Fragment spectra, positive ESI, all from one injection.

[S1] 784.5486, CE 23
84.1113 [2.9]
102.1278 [4.0] C6H16N+
170.9171 [2.9]
184.0733 [100.0] C5H15NO4P+
434.6755 [3.1]
450.0220 [2.9]
601.4826 [6.1] C38H65O5+
643.5305 [3.9]
725.4771 [16.1] C40H70O9P+ (loss of C3H9N)
784.5468 [38.4] precursor
Which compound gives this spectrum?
Ion formula probably C43H79NO9P+. tR 5.9 min.

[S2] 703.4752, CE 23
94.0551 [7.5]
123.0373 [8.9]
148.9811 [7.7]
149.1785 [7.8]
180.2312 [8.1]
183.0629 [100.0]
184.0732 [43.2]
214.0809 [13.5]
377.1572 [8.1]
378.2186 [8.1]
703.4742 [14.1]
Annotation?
Ranked ion formulas (unconfirmed): C39H68NaO9+, score 0.37. tR 5.9 min.

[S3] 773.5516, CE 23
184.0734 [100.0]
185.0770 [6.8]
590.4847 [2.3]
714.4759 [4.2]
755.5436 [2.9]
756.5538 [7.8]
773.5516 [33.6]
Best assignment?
Likely the lipid PC 34:3;O (C42H78NO9P, [M+H]+). What was isolated is the M+1 isotope of that ion. Estimated probability 0.78. tR 6.0 min.

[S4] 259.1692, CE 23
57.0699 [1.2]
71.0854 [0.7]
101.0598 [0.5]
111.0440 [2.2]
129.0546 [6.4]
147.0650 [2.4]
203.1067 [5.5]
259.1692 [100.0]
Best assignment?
Mass differences fit C4H8 to 203.1067. The spectrum may be mixed. tR 6.0 min.

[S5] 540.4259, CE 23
123.1169 [1.2] C9H15+
340.3210 [14.4] C21H42NO2+
540.4252 [100.0] precursor
Identity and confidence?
Ion formula probably C31H58NO6+. Estimated probability 0.88. tR 6.0 min.

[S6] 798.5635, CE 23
86.0964 [3.3]
102.1277 [3.5]
184.0733 [100.0]
615.4953 [24.3] C37H68NaO5+
657.5063 [2.3]
739.4883 [42.4] C39H73NaO9P+ (loss of C3H9N)
780.5565 [14.5]
798.5616 [73.0] precursor
Identity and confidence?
Ion formula probably C42H82NNaO9P+. Class: Glycerophospholipids. Another ion of the same compound would help confirm this. Estimated probability 0.88. tR 6.0 min.

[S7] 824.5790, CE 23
104.1070 [3.7]
184.0733 [100.0] C5H15NO4P+
202.0886 [3.5]
414.6844 [2.1]
641.5107 [14.5] C34H74O8P+
765.5026 [30.7]
806.5672 [11.5] C46H81NO8P+ (loss of H2O)
824.5802 [45.0] precursor
Annotation?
Likely the lipid PC 38:5;O (C46H82NO9P, [M+H]+). Estimated probability 0.75. tR 6.2 min.

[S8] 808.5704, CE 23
184.0733 [100.0] C5H15NO4P+
207.9981 [10.3]
222.0889 [5.2] C8H17NO4P+
341.1243 [3.5]
354.1300 [2.1]
537.3431 [3.5]
550.3500 [5.7] C27H53NO8P+
601.5171 [2.3]
623.5029 [45.0] C41H67O4+
624.5066 [3.4]
650.4392 [4.8] C33H65NO9P+
740.5225 [5.2] C41H75NO8P+ (loss of CH8O3)
Identity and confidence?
Ion C42H83NO11P+, likely [M+H]+ of C42H82NO11P; structure open. This scan alone may not settle the call. Estimated probability 0.73. tR 6.7 min.
Candidates, with the chance of each: CCCCCCCCCCCCCCCC(=O)OCC(COP(=O)([O-])OCC[N+](C)(C)C)OC(=O)CCCCCCCC1OOC(CCCCCCCC)O1 as [M+H]+: 0.36 | CCCCCCCCCCCCCCCC(=O)OCC(COP(=O)(O)OCC[N+](C)(C)C)OC(=O)CCCCCCCC1OOOC1CCCCCCCC as [M]+: 0.03 | not listed: 0.61

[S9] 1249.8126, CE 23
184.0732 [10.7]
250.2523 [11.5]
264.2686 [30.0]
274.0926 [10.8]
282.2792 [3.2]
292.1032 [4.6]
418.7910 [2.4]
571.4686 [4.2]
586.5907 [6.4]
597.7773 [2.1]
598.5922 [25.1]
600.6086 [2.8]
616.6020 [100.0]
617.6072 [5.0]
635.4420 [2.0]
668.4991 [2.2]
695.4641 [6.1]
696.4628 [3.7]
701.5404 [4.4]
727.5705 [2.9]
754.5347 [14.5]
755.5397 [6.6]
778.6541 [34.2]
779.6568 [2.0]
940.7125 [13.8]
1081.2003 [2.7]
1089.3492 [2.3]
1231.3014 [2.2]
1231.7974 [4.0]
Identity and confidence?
Ion formula C64H117N2O21+; adduct and structure open. tR 7.0 min.

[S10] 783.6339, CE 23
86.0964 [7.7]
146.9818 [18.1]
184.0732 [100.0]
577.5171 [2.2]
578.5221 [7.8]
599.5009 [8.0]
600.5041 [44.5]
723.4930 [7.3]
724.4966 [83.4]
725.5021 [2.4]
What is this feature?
Ion C45H88N2O6P+, likely [M+H]+ of C45H87N2O6P; structure open. The spectrum may be mixed. tR 7.5 min.

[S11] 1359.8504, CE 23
208.0898 [2.9]
558.6041 [2.7]
679.1374 [3.0]
994.7124 [5.0]
995.7173 [5.8] C58H100NaO11+
1125.7081 [3.4] C52H105N2O23+
1359.8486 [100.0] precursor
Annotation?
[M+Na]+ of C68H124N2O23; a weak lead is GA1 d18:1/24:1, CCCCCCCCC=CCCCCCCCCCCCCCC(=O)NC(COC1OC(CO)C(OC2OC(CO)C(OC3OC(CO)C(O)C(OC4OC(CO)C(O)C(O)C4O)C3NC(C)=O)C(O)C2O)C(O)C1O)C(O)C=CCCCCCCCCCCCCC or something close to it. Class: Sphingolipids. Another ion of the same compound would help confirm this. Estimated probability 0.52. tR 7.5 min.

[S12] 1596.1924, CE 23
184.0733 [100.0] C5H15NO4P+
185.0765 [2.4]
627.5322 [2.7]
749.5076 [2.7]
786.5998 [44.5]
787.6016 [5.9]
800.6147 [2.9]
808.5828 [7.2]
809.5860 [8.2]
810.5995 [52.1]
811.6017 [5.8]
1596.1973 [32.7] precursor
Annotation?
Ion formula probably C90H169N2O16P2+. tR 7.6 min.

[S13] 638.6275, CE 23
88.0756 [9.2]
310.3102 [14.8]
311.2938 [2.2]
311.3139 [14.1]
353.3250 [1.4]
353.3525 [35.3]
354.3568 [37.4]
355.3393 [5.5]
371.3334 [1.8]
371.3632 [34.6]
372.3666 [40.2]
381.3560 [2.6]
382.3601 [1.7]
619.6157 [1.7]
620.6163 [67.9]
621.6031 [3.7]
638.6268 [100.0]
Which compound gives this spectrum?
Ion formula C40H81N2O3+; adduct and structure open. What was isolated is the M+1 isotope of that ion. tR 8.4 min.

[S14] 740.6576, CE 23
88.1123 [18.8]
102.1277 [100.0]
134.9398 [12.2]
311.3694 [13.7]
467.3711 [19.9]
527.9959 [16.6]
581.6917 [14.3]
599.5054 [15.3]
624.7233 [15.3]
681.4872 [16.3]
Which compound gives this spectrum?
Unassigned. tR 8.6 min.

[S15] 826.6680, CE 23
184.0732 [100.0] C5H15NO4P+
185.0767 [2.3]
685.6125 [76.3] C45H81O4+
686.6166 [4.3]
767.6095 [3.1]
826.6673 [17.3] precursor
What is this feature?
Ion C48H93NO7P+, likely [M+H]+ of C48H92NO7P; structure open. Estimated probability 0.77. The spectrum may be mixed. tR 8.6 min.

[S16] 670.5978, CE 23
86.0964 [9.4]
102.1276 [100.0]
195.2298 [8.1]
203.2458 [8.5]
354.0233 [9.0]
363.2696 [10.0]
374.4312 [8.6]
509.4567 [12.2] C32H61O4+
Which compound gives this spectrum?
Ion formula C40H80NO6+; adduct and structure open. Class: Glycerolipids. This scan alone may not settle the call. Estimated probability 0.97. tR 8.8 min.

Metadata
Species: Homo sapiens
Acquired on: Thermo Orbitrap Exploris 240
Time: 24 hours post infection
Material: cultured fibroblast cells
Treatment: mock infection
Strain: HFF-hTERT fibroblasts
Sample: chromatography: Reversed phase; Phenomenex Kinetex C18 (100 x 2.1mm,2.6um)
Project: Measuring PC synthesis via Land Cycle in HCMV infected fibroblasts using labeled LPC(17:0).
